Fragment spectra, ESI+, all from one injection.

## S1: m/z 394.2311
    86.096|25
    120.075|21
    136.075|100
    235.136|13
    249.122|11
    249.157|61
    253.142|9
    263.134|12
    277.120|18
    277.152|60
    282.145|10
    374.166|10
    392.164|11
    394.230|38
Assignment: Likely formula C20H31N3O5 ([M+H]+, ion C20H32N3O5+). Estimated probability 0.86. It comes off at 160 s.
Peak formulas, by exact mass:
  86.096 C5H12N+
  120.075 C3H10N3O2+
  136.075 C8H10NO+
  249.122 C13H17N2O3+ (C7H15NO2 lost)
  249.157 C14H21N2O2+ (C6H11NO3 lost)
  253.142 C14H21O4+ (C6H11N3O lost)
  277.152 C15H21N2O3+ (C5H11NO2 lost)
  394.230 C20H32N3O5+ precursor

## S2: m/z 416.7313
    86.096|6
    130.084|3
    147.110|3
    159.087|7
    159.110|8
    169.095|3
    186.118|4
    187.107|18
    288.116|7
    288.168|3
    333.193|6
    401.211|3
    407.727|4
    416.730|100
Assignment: Low-mass fragments fit 147.110 C6H15N2O2+, 86.096 C5H12N+. It comes off at 163 s.

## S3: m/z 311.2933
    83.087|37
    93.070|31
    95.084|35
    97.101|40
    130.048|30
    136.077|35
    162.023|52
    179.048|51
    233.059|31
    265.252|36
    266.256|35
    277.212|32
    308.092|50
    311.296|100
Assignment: Precursor loses C2H6O to 265.252. Low-mass fragments fit 97.101 C7H13+, 83.087 C6H11+. It comes off at 167 s.

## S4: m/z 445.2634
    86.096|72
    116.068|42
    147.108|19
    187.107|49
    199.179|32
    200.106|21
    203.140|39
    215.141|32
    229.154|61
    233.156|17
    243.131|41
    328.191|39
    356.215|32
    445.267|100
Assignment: Likely formula C20H36N4O7 ([M+H]+, ion C20H37N4O7+). This scan alone may not settle the call. Estimated probability 0.77. It comes off at 158 s.
Peak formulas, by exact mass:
  86.096 C5H12N+
  187.107 C8H15N2O3+
  199.179 C11H23N2O+
  200.106 C13H14NO+
  215.141 C15H19O+
  229.154 C11H21N2O3+
  243.131 C11H19N2O4+
  356.215 C17H30N3O5+ (C3H7NO2 lost)
  445.267 C20H37N4O7+ precursor

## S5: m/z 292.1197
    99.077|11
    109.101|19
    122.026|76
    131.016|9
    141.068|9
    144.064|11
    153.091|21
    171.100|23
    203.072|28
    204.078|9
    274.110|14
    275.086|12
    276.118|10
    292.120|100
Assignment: Likely formula C12H21NO5S ([M+H]+, ion C12H22NO5S+). This scan alone may not settle the call. Estimated probability 0.90. It comes off at 173 s.
Peak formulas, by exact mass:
  109.101 C8H13+ (C4H9NO5S lost)
  122.026 C3H8NO2S+ (C9H14O3 lost)
  131.016 C5H7O2S+ (C7H15NO3 lost)
  141.068 C11H9+ (CH13NO5S lost)
  144.064 C6H10NO3+ (C6H12O2S lost)
  153.091 C9H13O2+ (C3H9NO3S lost)
  171.100 C9H15O3+ (C3H7NO2S lost)
  203.072 C9H15O3S+ (C3H7NO2 lost)
  274.110 C12H20NO4S+ (H2O lost)
  292.120 C12H22NO5S+ precursor

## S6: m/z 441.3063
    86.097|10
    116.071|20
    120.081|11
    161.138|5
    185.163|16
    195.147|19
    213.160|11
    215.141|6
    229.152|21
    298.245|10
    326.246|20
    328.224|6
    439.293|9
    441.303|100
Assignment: Best ion formula, uncertain: C22H41N4O5+. This scan alone may not settle the call. Estimated probability 0.79. It comes off at 171 s.
Peak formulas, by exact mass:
  86.097 C5H12N+
  116.071 C5H10NO2+
  120.081 C8H10N+
  161.138 C6H17N4O+
  185.163 C10H21N2O+
  195.147 C11H19N2O+
  213.160 C11H21N2O2+
  215.141 C15H19O+
  229.152 C11H21N2O3+
  298.245 C16H32N3O2+ (C6H9NO3 lost)
  441.303 C22H41N4O5+ precursor

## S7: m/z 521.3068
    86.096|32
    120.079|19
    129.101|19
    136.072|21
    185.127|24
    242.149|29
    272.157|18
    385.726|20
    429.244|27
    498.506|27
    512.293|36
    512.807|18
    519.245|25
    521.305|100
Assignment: Best ion formula, uncertain: C25H41N6O6+. Another ion of the same compound would help confirm this. Estimated probability 0.62. It comes off at 160 s.
Peak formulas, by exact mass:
  86.096 C5H12N+
  120.079 C8H10N+
  129.101 C6H13N2O+
  136.072 C3H10N3O3+
  185.127 C9H17N2O2+
  242.149 C11H20N3O3+
  521.305 C25H41N6O6+ precursor

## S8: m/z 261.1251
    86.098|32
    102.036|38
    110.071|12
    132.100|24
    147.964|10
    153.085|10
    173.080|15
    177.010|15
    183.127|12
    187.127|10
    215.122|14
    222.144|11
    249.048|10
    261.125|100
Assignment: Best ion formula, uncertain: C11H21N2O3S+. This scan alone may not settle the call. It comes off at 158 s.

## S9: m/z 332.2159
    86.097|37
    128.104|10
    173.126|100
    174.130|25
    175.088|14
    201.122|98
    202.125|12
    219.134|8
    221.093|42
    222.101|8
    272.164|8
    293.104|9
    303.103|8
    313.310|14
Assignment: Best ion formula, uncertain: C15H30N3O5+. This scan alone may not settle the call. Estimated probability 0.78. It comes off at 162 s.
Peak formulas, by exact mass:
  86.097 C5H12N+
  128.104 C7H14NO+
  173.126 C8H17N2O2+ (C7H13NO3 lost)
  201.122 C9H17N2O3+ (C6H13NO2 lost)
  219.134 C9H19N2O4+ (C6H11NO lost)
Chance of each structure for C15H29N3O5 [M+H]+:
  Ser-Leu-Leu, CC(C)CC(NC(=O)C(CC(C)C)NC(=O)C(N)CO)C(=O)O 10%
  Ser-Ile-Leu, CCC(C)C(NC(=O)C(N)CO)C(=O)NC(CC(C)C)C(=O)O 4%
  Ser-Leu-Ile, CCC(C)C(NC(=O)C(CC(C)C)NC(=O)C(N)CO)C(=O)O 4%
  Ser-Ile-Ile, CCC(C)C(NC(=O)C(NC(=O)C(N)CO)C(C)CC)C(=O)O 3%
  something else 79%

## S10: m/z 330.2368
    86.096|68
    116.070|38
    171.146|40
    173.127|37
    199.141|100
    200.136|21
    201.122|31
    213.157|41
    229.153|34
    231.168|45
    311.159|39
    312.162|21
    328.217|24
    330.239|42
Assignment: Likely formula C16H31N3O4 ([M+H]+, ion C16H32N3O4+). This scan alone may not settle the call. Estimated probability 0.88. It comes off at 151 s.
Peak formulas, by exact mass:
  86.096 C5H12N+
  116.070 C5H10NO2+
  171.146 C9H19N2O+ (C7H13NO3 lost)
  173.127 C8H17N2O2+ (C8H15NO2 lost)
  199.141 C10H19N2O2+ (C6H13NO2 lost)
  200.136 C9H18N3O2+ (C7H14O2 lost)
  201.122 C9H17N2O3+ (C7H15NO lost)
  213.157 C11H21N2O2+ (C5H11NO2 lost)
  229.153 C11H21N2O3+ (C5H11NO lost)
  231.168 C11H23N2O3+ (C5H9NO lost)
  330.239 C16H32N3O4+ precursor
Chance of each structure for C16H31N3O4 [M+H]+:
  Ile-Val-Val, CCC(C)C(N)C(=O)NC(C(=O)NC(C(=O)O)C(C)C)C(C)C 7%
  Leu-Val-Val, CC(C)CC(N)C(=O)NC(C(=O)NC(C(=O)O)C(C)C)C(C)C 5%
  something else 88%

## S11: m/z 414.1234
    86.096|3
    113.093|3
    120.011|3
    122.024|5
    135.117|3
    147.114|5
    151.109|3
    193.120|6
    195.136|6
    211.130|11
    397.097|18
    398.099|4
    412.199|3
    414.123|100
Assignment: Precursor loses NH3 to 397.097. Low-mass fragments fit 135.117 C10H15+, 86.096 C5H12N+. Candidate ion formulas, none certain: C22H21N3NaO2S+, score 0.10; C18H25ClN3O4S+, score 0.08. It comes off at 152 s.

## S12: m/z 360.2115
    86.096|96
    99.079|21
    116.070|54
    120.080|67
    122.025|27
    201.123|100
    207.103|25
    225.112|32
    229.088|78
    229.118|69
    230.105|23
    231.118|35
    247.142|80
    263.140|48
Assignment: Best ion formula, uncertain: C16H30N3O6+. This scan alone may not settle the call. Estimated probability 0.86. It comes off at 164 s.
Peak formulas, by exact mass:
  86.096 C5H12N+
  99.079 C6H11O+
  116.070 C5H10NO2+
  120.080 C8H10N+
  201.123 C9H17N2O3+ (C7H13NO3 lost)
  225.112 C12H17O4+ (C4H13N3O2 lost)
  229.118 C10H17N2O4+ (C6H13NO2 lost)
  247.142 C14H19N2O2+ (C2H11NO4 lost)
  263.140 C14H19N2O3+ (C2H11NO3 lost)
Chance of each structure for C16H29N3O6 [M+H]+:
  Leu-Asp-Leu, CC(C)CC(N)C(=O)NC(CC(=O)O)C(=O)NC(CC(C)C)C(=O)O 8%
  Ile-Asp-Ile, CCC(C)C(N)C(=O)NC(CC(=O)O)C(=O)NC(C(=O)O)C(C)CC 5%
  Asp-Ile-Leu, CCC(C)C(NC(=O)C(N)CC(=O)O)C(=O)NC(CC(C)C)C(=O)O 5%
  Leu-Asp-Ile, CCC(C)C(NC(=O)C(CC(=O)O)NC(=O)C(N)CC(C)C)C(=O)O 5%
  Ile-Asp-Leu, CCC(C)C(N)C(=O)NC(CC(=O)O)C(=O)NC(CC(C)C)C(=O)O 5%
  something else 72%

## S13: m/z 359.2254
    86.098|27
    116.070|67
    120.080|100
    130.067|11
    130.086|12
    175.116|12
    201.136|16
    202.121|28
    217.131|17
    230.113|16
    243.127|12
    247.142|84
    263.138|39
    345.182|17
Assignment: Likely formula C16H30N4O5 ([M+H]+, ion C16H31N4O5+). This scan alone may not settle the call. Estimated probability 0.90. It comes off at 154 s.
Peak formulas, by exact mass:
  86.098 C5H12N+
  116.070 C5H10NO2+
  120.080 C8H10N+
  130.086 C6H12NO2+
  201.136 C13H17N2+ (C3H14N2O5 lost)
  202.121 C13H16NO+ (C3H15N3O4 lost)
  217.131 C13H17N2O+ (C3H14N2O4 lost)
  230.113 C9H16N3O4+ (C7H15NO lost)
  247.142 C14H19N2O2+ (C2H12N2O3 lost)
  263.138 C14H19N2O3+ (C2H12N2O2 lost)

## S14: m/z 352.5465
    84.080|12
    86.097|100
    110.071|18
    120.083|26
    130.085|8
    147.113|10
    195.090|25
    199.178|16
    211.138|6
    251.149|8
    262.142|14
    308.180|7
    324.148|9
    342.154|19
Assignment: Low-mass fragments fit 86.097 C5H12N+, 84.080 C5H10N+. It comes off at 176 s.

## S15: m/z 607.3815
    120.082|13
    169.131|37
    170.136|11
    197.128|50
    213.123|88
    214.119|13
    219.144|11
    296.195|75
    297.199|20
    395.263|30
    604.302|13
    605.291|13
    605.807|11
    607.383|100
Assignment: Best ion formula, uncertain: C30H51N6O7+. Estimated probability 0.58. It comes off at 163 s.
Peak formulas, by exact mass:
  120.082 C8H10N+
  197.128 C10H17N2O2+
  213.123 C10H17N2O3+
  219.144 C8H19N4O3+
  296.195 C15H26N3O3+
  607.383 C30H51N6O7+ precursor
Chance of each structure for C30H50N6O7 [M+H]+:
  CC(C)C(NC(=O)C1CCCN1)C(=O)NC(C(=O)NC(C(=O)N1CCCC1C(=O)N1CCCC1C(=O)O)C(C)C)C(C)C 38%
  something else 62%

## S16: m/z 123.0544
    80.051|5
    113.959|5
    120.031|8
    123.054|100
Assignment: Best ion formula, uncertain: C6H7N2O+. It comes off at 173 s.

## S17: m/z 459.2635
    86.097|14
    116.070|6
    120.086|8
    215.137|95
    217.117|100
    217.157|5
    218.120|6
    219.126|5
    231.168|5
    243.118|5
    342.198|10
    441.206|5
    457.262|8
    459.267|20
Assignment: Low-mass fragments fit 116.070 C5H10NO2+, 86.097 C5H12N+. It comes off at 165 s.

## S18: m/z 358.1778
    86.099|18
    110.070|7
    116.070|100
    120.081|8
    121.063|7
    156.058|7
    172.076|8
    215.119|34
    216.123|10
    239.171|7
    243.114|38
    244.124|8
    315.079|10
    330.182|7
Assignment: Likely formula C16H27N3O4S ([M+H]+, ion C16H28N3O4S+). This scan alone may not settle the call. Estimated probability 0.79. It comes off at 177 s.
Peak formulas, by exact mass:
  110.070 C5H8N3+
  116.070 C5H10NO2+
  120.081 C8H10N+
  121.063 C8H9O+
  156.058 C6H10N3S+
  215.119 C10H19N2OS+ (C6H9NO3 lost)
  330.182 C15H28N3O3S+ (CO lost)

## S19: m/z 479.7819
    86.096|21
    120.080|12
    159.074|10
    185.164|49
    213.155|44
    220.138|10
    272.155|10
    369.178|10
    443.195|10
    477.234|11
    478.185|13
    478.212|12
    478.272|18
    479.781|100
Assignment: Low-mass fragments fit 86.096 C5H12N+. It comes off at 161 s.

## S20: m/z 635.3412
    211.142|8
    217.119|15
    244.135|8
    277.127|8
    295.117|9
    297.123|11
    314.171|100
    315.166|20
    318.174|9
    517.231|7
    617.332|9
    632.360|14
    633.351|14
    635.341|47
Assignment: Best ion formula, uncertain: C30H47N6O9+. This scan alone may not settle the call. Estimated probability 0.72. It comes off at 167 s.
Peak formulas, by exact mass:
  211.142 C11H19N2O2+
  318.174 C12H24N5O5+
  517.231 C25H33N4O8+ (C5H14N2O lost)
  617.332 C30H45N6O8+ (H2O lost)
  635.341 C30H47N6O9+ precursor

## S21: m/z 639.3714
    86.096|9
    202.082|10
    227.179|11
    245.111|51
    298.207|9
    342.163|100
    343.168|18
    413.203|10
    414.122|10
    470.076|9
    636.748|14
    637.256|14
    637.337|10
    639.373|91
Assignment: Likely formula C30H50N6O9 ([M+H]+, ion C30H51N6O9+). Likely class: Polypeptides. This scan alone may not settle the call. Estimated probability 0.85. It comes off at 151 s.
Peak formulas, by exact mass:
  86.096 C5H12N+
  202.082 C7H12N3O4+
  227.179 C17H23+
  298.207 C10H28N5O5+
  413.203 C18H29N4O7+
  414.122 C15H20N5O9+
  639.373 C30H51N6O9+ precursor

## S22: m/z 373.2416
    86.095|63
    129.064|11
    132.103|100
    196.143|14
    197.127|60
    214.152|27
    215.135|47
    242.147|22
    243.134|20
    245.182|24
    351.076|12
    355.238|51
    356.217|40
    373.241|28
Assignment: Tentatively Gln-Leu-Ile, CCC(C)C(NC(=O)C(CC(C)C)NC(=O)C(N)CCC(N)=O)C(=O)O or a related isomer (C17H32N4O5, [M+H]+). Estimated probability 0.50. It comes off at 158 s.
Peak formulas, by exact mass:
  86.095 C5H12N+
  129.064 C5H9N2O2+
  132.103 C6H14NO2+
  196.143 C10H18N3O+ (C7H15NO4 lost)
  197.127 C10H17N2O2+ (C7H16N2O3 lost)
  214.152 C10H20N3O2+ (C7H13NO3 lost)
  242.147 C11H20N3O3+ (C6H13NO2 lost)
  245.182 C12H25N2O3+ (C5H8N2O2 lost)
  356.217 C17H30N3O5+ (NH3 lost)
  373.241 C17H33N4O5+ precursor
Chance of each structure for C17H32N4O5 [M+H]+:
  Gln-Leu-Leu, CC(C)CC(NC(=O)C(CC(C)C)NC(=O)C(N)CCC(N)=O)C(=O)O 6%
  Gln-Ile-Leu, CCC(C)C(NC(=O)C(N)CCC(N)=O)C(=O)NC(CC(C)C)C(=O)O 4%
  Gln-Leu-Ile, CCC(C)C(NC(=O)C(CC(C)C)NC(=O)C(N)CCC(N)=O)C(=O)O 3%
  something else 87%

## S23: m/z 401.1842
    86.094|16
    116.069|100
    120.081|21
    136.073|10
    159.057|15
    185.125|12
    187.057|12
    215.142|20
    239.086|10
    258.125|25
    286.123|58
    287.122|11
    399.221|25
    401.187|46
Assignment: Low-mass fragments fit 116.069 C5H10NO2+, 86.094 C5H12N+. It comes off at 150 s.

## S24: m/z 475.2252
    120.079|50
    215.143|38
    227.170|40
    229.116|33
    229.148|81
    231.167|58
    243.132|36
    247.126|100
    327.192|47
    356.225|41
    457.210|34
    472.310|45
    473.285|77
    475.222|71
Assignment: Likely formula C20H34N4O7S ([M+H]+, ion C20H35N4O7S+). This scan alone may not settle the call. Estimated probability 0.75. It comes off at 172 s.
Peak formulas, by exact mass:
  120.079 C8H10N+
  229.116 C10H17N2O4+
  229.148 C10H21N4S+
  231.167 C11H23N2O3+
  243.132 C11H19N2O4+
  356.225 C19H34NO3S+ (CHN3O4 lost)
  457.210 C20H33N4O6S+ (H2O lost)
  475.222 C20H35N4O7S+ precursor

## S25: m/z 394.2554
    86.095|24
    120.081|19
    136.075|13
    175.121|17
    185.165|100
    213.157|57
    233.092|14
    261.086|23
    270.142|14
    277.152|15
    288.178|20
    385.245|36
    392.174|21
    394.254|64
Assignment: Low-mass fragments fit 86.095 C5H12N+. It comes off at 156 s.

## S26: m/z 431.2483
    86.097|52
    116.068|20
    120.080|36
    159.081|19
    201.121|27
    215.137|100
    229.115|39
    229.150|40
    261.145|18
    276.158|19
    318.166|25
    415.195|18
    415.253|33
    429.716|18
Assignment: Likely formula C19H34N4O7 ([M+H]+, ion C19H35N4O7+). This scan alone may not settle the call. Estimated probability 0.92. It comes off at 155 s.
Peak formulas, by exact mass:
  86.097 C5H12N+
  120.080 C8H10N+
  201.121 C9H17N2O3+
  215.137 C10H19N2O3+
  276.158 C16H22NO3+ (C3H13N3O4 lost)

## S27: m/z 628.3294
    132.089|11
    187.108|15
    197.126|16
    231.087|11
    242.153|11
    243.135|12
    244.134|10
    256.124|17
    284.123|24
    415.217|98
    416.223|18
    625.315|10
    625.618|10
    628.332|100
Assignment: Likely formula C27H45N7O10 ([M+H]+, ion C27H46N7O10+). This scan alone may not settle the call. Estimated probability 0.92. It comes off at 152 s.
Peak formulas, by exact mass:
  187.108 C8H15N2O3+
  256.124 C6H18N5O6+
  628.332 C27H46N7O10+ precursor

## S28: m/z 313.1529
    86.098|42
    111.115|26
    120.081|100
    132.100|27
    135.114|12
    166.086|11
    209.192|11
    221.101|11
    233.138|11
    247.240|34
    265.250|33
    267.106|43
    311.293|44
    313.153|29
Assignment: Tentatively Phe-Phe, NC(Cc1ccccc1)C(=O)NC(Cc1ccccc1)C(=O)O or a related isomer (C18H20N2O3, [M+H]+). This scan alone may not settle the call. Estimated probability 0.52. It comes off at 172 s.
Peak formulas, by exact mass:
  111.115 C8H15+
  120.081 C8H10N+ (C10H11NO3 lost)
  132.100 C6H14NO2+ (C12H7NO lost)
  135.114 C10H15+ (C8H6N2O3 lost)
  166.086 C9H12NO2+ (C9H9NO lost)
  313.153 C18H21N2O3+ precursor
Chance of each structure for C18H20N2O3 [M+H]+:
  Phe-Phe, NC(Cc1ccccc1)C(=O)NC(Cc1ccccc1)C(=O)O 52%
  something else 48%

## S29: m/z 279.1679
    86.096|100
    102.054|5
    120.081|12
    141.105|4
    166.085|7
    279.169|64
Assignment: Likely H-Ile-Phe, CCC(C)C(N)C(=O)NC(Cc1ccccc1)C(=O)O or a close isomer (C15H22N2O3, [M+H]+). Likely class: Carboxylic acids and derivatives. Estimated probability 0.70. It comes off at 152 s.
Peak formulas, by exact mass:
  86.096 C5H12N+ (C10H11NO3 lost)
  102.054 C4H8NO2+ (C11H15NO lost)
  120.081 C8H10N+ (C7H13NO3 lost)
  166.085 C9H12NO2+ (C6H11NO lost)
  279.169 C15H23N2O3+ precursor
Chance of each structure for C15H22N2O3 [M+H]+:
  H-Ile-Phe, CCC(C)C(N)C(=O)NC(Cc1ccccc1)C(=O)O 34%
  H-Leu-Phe-OH, CC(C)CC(N)C(=O)NC(Cc1ccccc1)C(=O)O 22%
  something else 44%

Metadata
Sample origin: Mus musculus
Mass spectrometer: maXis
Preparation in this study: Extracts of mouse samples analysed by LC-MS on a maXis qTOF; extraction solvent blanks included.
Run details: model: MUP-uPA; genotype: wild type
Title: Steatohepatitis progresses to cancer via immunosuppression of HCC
